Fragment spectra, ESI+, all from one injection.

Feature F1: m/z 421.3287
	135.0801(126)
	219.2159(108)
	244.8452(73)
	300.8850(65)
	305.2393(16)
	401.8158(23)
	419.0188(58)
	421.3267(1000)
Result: Best ion formula, uncertain: C24H46NaO4+. Another ion of the same compound would help confirm this. Elutes at 8.3 min.

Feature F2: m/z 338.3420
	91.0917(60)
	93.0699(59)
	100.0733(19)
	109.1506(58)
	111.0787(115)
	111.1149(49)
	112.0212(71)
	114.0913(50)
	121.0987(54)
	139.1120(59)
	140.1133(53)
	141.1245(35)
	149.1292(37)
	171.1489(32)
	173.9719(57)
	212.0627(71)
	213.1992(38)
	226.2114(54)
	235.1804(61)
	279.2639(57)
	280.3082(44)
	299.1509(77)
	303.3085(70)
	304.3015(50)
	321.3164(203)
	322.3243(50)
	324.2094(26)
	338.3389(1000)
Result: Tentatively the lipid FA 22:1 amide (C22H43NO, [M+H]+). Elutes at 8.4 min.

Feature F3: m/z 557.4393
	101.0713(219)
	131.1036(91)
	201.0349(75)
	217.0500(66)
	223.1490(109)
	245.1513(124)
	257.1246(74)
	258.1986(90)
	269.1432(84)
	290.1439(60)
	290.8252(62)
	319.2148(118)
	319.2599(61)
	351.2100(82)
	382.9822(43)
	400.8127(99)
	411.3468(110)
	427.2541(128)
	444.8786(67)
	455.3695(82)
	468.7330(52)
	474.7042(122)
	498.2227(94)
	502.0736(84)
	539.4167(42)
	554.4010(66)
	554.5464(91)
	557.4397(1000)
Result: Best ion formula, uncertain: C30H62NaO7+. Another ion of the same compound would help confirm this. Elutes at 8.5 min.

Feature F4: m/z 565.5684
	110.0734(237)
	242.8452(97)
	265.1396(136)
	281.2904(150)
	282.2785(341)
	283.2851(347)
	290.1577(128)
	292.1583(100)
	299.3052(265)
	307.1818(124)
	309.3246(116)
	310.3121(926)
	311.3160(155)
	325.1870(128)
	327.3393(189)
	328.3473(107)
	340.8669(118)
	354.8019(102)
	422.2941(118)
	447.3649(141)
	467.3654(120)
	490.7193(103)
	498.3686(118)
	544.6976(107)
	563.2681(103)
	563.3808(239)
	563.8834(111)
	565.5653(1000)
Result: Best ion formula, uncertain: C36H73N2O2+. Elutes at 8.5 min.
Annotated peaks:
  565.5653 C36H73N2O2+ precursor
  327.3393 C20H43N2O+
  310.3121 C20H40NO+
  309.3246 C20H41N2+
  299.3052 C18H39N2O+
  282.2785 C18H36NO+
Possible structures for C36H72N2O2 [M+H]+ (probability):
  0.33 N-[2-(hexadecanoylamino)ethyl]octadecanamide, CCCCCCCCCCCCCCCCCC(=O)NCCNC(=O)CCCCCCCCCCCCCCC
  0.09 N-[4-(hexadecanoylamino)butyl]hexadecanamide, CCCCCCCCCCCCCCCC(=O)NCCCCNC(=O)CCCCCCCCCCCCCCC
  0.58 none of these

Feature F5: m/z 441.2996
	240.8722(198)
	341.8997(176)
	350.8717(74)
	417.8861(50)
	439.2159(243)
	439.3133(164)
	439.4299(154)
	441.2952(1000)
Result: Best ion formula, uncertain: C26H42NaO4+. Another ion of the same compound would help confirm this. Elutes at 8.7 min.

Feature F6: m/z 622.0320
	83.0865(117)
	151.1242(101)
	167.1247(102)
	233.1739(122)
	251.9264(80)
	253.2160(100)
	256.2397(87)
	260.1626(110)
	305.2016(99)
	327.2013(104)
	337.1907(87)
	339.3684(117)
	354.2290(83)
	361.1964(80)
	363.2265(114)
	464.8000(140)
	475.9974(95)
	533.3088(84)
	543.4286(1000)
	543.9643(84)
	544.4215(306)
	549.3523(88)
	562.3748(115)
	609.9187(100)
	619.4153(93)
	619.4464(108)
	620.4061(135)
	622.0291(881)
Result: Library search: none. No confident formula. Fragments with one fitting formula: 151.1242 C9H15N2+, 83.0865 C6H11+. Elutes at 8.7 min.

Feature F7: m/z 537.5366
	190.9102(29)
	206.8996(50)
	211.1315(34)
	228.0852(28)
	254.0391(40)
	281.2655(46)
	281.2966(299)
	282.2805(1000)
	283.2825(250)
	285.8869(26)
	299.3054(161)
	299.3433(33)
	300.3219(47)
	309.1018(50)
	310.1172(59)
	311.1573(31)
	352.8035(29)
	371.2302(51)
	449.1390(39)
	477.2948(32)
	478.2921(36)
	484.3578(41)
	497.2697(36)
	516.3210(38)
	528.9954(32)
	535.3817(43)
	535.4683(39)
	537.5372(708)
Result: Tentatively N-[2-(hexadecanoylamino)ethyl]hexadecanamide, CCCCCCCCCCCCCCCC(=O)NCCNC(=O)CCCCCCCCCCCCCCC or a related isomer (C34H68N2O2, [M+H]+). Elutes at 8.8 min.
Annotated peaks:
  537.5372 C34H69N2O2+ precursor
  299.3054 C18H39N2O+
  282.2805 C18H36NO+
  281.2966 C18H37N2+
Possible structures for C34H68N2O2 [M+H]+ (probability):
  0.69 N-[2-(hexadecanoylamino)ethyl]hexadecanamide, CCCCCCCCCCCCCCCC(=O)NCCNC(=O)CCCCCCCCCCCCCCC
  0.31 none of these

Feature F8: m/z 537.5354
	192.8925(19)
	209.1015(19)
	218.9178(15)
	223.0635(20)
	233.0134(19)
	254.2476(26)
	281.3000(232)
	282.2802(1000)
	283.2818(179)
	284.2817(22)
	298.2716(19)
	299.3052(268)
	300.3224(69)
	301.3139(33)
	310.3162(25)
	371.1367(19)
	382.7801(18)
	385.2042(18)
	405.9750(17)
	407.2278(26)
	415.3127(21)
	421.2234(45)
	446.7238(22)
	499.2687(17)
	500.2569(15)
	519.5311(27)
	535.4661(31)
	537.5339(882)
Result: Tentatively N-[2-(hexadecanoylamino)ethyl]hexadecanamide, CCCCCCCCCCCCCCCC(=O)NCCNC(=O)CCCCCCCCCCCCCCC or a related isomer (C34H68N2O2, [M+H]+). Class: Fatty Acyls. A better scan would help confirm this. Elutes at 8.9 min.
Annotated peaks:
  537.5339 C34H69N2O2+ precursor
  299.3052 C18H39N2O+
  282.2802 C18H36NO+
Possible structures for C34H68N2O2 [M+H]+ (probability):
  0.59 N-[2-(hexadecanoylamino)ethyl]hexadecanamide, CCCCCCCCCCCCCCCC(=O)NCCNC(=O)CCCCCCCCCCCCCCC
  0.41 none of these

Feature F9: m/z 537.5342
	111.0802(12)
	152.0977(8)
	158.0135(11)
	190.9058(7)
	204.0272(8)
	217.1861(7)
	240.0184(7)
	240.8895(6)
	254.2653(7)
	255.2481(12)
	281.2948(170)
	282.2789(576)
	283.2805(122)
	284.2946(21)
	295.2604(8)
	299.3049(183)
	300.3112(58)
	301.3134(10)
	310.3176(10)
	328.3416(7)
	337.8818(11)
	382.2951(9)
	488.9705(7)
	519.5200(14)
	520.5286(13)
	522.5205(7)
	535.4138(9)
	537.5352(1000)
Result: Tentatively N-[2-(hexadecanoylamino)ethyl]hexadecanamide, CCCCCCCCCCCCCCCC(=O)NCCNC(=O)CCCCCCCCCCCCCCC or a related isomer (C34H68N2O2, [M+H]+). Class: Fatty Acyls. Elutes at 8.9 min.
Annotated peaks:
  537.5352 C34H69N2O2+ precursor
  299.3049 C18H39N2O+
  282.2789 C18H36NO+
  281.2948 C18H37N2+
Possible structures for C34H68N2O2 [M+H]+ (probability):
  0.67 N-[2-(hexadecanoylamino)ethyl]hexadecanamide, CCCCCCCCCCCCCCCC(=O)NCCNC(=O)CCCCCCCCCCCCCCC
  0.33 none of these

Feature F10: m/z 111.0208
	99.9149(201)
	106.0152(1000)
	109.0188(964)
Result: Best ion formula, uncertain: C3H8ClO2+. Elutes at 8.9 min.

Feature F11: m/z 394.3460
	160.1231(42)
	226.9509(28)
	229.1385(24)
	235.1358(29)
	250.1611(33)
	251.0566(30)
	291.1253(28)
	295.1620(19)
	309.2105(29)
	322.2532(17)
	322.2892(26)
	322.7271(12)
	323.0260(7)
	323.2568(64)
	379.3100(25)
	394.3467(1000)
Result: Best ion formula, uncertain: C28H44N+. A better scan would help confirm this. Elutes at 9.0 min.

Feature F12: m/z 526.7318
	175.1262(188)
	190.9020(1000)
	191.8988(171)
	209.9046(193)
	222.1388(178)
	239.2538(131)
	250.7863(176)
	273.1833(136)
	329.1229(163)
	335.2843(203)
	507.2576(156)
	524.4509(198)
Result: Reads as inorganic or metal-containing ion. A better scan would help confirm this. Elutes at 9.0 min.

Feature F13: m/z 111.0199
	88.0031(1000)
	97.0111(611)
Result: Best ion formula, uncertain: C2H8O3P+. A better scan would help confirm this. Elutes at 9.1 min.

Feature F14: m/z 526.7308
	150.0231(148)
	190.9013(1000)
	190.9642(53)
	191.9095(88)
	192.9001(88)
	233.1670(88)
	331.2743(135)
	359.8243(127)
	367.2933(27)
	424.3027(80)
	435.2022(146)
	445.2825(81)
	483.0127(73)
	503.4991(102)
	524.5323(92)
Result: Reads as inorganic or metal-containing ion. A better scan would help confirm this. Elutes at 9.1 min.

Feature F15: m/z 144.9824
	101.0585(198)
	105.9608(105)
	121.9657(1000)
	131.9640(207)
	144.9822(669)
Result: Best ion formula, uncertain: C5H2N2NaS+. A better scan would help confirm this. Much of the strong signal is not assigned to this ion. Elutes at 9.2 min.

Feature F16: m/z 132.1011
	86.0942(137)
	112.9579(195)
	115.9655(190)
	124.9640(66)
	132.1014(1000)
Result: Best ion formula, uncertain: C6H14NO2+. Elutes at 9.2 min.

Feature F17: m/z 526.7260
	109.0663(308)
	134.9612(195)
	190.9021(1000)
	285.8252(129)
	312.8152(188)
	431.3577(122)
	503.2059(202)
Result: Reads as inorganic or metal-containing ion. A better scan would help confirm this. Elutes at 9.2 min.

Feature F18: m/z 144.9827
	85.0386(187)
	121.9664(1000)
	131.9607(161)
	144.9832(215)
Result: Best ion formula, uncertain: C5H2N2NaS+. Much of the strong signal is not assigned to this ion. Elutes at 9.2 min.

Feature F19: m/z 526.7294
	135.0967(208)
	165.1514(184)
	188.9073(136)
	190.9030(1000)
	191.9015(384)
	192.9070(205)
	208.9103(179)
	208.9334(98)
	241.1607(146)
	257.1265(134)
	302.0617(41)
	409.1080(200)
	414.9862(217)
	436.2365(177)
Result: Reads as inorganic or metal-containing ion. A better scan would help confirm this. Elutes at 9.3 min.

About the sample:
Organism: Homo sapiens
Instrument: maXis
Study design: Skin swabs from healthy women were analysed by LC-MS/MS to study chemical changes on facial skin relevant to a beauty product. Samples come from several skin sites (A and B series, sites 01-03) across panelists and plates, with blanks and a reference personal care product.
Sample: extract: ethanol-water 1:1; material: facial skin swab; clinical group: healthy; method: C18 reverse phase, ESI positive, maXis
Data set: Shiseido skin samples
Tags: skin, beauty products
MassIVE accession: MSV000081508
